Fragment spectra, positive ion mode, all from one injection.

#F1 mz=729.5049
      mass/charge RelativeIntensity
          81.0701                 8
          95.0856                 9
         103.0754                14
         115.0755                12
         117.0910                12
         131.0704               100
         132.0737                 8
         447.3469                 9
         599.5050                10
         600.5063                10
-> Ion formula probably C36H73O14+. A better scan would help confirm this. Observed at 4.9 min.
Peaks:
81.0701 = C6H9+
95.0856 = C7H11+
103.0754 = C5H11O2+
115.0755 = C6H11O2+
117.0910 = C6H13O2+
131.0704 = C6H11O3+

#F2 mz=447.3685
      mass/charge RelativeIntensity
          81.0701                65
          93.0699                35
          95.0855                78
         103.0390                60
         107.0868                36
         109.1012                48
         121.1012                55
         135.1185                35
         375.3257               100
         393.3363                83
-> Ion C25H51O6+, likely [M+H]+ of C25H50O6; structure open. Observed at 5.0 min.
Peaks:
81.0701 = C6H9+
93.0699 = C7H9+
95.0855 = C7H11+
103.0390 = C4H7O3+
109.1012 = C8H13+
121.1012 = C9H13+
375.3257 = C25H43O2+ (H8O4 lost)
393.3363 = C25H45O3+ (3 H2O lost)

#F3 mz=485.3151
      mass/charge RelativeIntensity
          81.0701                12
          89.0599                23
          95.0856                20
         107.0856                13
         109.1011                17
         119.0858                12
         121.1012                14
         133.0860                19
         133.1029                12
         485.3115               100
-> Fragments with one fitting formula: 121.1012 C9H13+, 119.0858 C9H11+, 109.1011 C8H13+, 107.0856 C8H11+, 95.0856 C7H11+, 89.0599 C4H9O2+, 81.0701 C6H9+. Possible markers: 89.0599 (polyethylene glycol unit). Observed at 5.0 min.

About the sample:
Organism or sample type: Zea mays
Mass spectrometer: Q-Exactive
Preparation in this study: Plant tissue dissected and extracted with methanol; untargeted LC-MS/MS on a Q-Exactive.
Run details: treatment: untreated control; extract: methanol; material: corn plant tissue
Project: Corn-Bacillus Interaction V
MassIVE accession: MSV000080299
